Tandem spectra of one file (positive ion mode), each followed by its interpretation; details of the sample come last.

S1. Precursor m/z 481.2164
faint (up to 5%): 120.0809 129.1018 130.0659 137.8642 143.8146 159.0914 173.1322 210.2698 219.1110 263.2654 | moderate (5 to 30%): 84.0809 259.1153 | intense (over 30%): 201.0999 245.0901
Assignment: By mass alone: 84.0809 C5H10N+. Ranked ion formulas (unconfirmed): C21H34N2NaO9+, score 0.08. Eluted at 1.7 min.

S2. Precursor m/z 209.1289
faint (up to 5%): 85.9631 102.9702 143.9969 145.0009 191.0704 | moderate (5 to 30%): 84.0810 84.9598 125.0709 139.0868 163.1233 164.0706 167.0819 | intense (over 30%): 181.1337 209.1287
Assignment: Neutral losses: CO to 181.1337, C2H7N to 164.0706. Tentative composition C11H17N2O2+. This ion alone may not settle the call. Eluted at 1.9 min.

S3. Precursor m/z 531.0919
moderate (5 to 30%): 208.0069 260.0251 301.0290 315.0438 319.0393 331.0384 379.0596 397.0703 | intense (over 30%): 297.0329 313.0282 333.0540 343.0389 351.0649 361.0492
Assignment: Ranked ion formulas (unconfirmed): C20H23N2O13S+, score 0.59. If right, neutral C20H22N2O13S, [M+H]+. Eluted at 2.2 min.

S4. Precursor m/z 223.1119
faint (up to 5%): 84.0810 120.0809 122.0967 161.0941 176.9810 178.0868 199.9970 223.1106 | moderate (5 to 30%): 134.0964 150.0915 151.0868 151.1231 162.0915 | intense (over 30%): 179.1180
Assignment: No confident match or formula. Eluted at 1.8 min.

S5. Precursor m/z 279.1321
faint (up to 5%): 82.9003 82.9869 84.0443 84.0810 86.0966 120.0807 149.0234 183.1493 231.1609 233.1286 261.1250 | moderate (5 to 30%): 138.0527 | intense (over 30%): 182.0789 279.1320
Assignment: By mass alone: 86.0966 C5H12N+, 84.0810 C5H10N+. Ranked ion formulas (unconfirmed): C12H20N2NaO4+, score 0.17. Eluted at 1.9 min.

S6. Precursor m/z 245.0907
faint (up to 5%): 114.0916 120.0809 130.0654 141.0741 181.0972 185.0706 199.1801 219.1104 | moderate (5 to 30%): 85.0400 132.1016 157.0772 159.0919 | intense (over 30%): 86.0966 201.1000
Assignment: Neutral losses: CO2 to 201.1000. C11H14N2NaO3+; most likely C11H14N2O3 as [M+Na]+. No structure assigned. This ion alone may not settle the call. Eluted at 1.8 min.

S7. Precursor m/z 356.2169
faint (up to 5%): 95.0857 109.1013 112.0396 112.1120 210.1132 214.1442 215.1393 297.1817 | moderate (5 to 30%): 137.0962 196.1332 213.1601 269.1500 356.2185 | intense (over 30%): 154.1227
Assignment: Main product ions: 297.1817 C15H25N2O4+, 269.1500 C13H21N2O4+, 213.1601 C11H21N2O2+, 196.1332 C11H18NO2+, 154.1227 C9H16NO+, 137.0962 C9H13O+. Tentative composition C17H30N3O5+. Eluted at 2.7 min.

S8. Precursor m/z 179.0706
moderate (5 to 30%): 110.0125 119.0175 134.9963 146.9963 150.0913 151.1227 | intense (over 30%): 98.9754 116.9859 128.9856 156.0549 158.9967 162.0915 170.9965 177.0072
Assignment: Tentative composition C10H11O3+. This spectrum alone may not be enough to confirm it. Much of the strong signal is not assigned to this ion. Eluted at 1.7 min.

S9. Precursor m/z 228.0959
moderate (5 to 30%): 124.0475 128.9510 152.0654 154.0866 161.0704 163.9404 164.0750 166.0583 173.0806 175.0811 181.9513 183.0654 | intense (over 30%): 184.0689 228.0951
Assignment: Unassigned. Eluted at 2.1 min.

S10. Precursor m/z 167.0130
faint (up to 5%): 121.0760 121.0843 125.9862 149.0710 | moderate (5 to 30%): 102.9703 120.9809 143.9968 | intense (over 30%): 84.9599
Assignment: Likely inorganic or metal-containing ion. Eluted at 1.5 min.

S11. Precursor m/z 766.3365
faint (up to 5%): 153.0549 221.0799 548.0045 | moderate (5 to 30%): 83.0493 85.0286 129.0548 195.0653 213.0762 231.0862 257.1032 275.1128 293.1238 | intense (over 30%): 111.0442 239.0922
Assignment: By mass alone: 129.0548 C6H9O3+, 111.0442 C6H7O2+, 83.0493 C5H7O+. Eluted at 2.2 min.

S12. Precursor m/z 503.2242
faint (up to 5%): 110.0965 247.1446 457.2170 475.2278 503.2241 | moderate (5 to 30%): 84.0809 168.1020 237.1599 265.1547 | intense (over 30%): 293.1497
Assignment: By mass alone: 84.0809 C5H10N+. Ranked ion formulas (unconfirmed): C22H35N2O11+, score 0.73. If right, neutral C22H34N2O11, [M+H]+. Eluted at 2.2 min.

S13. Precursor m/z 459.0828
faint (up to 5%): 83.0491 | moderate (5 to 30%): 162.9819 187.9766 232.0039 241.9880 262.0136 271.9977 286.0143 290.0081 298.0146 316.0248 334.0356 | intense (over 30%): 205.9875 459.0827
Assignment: Unknown. Eluted at 2.3 min.

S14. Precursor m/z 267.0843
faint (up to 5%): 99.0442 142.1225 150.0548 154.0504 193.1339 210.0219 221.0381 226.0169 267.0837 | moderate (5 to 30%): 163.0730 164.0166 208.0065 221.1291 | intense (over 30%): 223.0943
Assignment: Neutral losses: CO2 to 223.0943. C11H16NaO6+; most likely C11H16O6 as [M+Na]+. No structure assigned. Eluted at 2.6 min.

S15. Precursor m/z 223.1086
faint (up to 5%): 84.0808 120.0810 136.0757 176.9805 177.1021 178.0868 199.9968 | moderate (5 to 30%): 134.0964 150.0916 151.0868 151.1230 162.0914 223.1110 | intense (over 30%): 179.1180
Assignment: Neutral losses: CO2 to 179.1180. C11H15N2O3+; most likely C11H14N2O3 as [M+H]+. No structure assigned. Eluted at 1.7 min.

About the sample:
Source: Bacillus subtilis
Instrument: Q Exactive
Preparation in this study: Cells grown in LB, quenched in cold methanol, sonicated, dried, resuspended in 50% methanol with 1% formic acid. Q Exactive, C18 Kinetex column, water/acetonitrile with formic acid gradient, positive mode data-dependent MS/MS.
Study: Bacillus-Fungus interaction IV
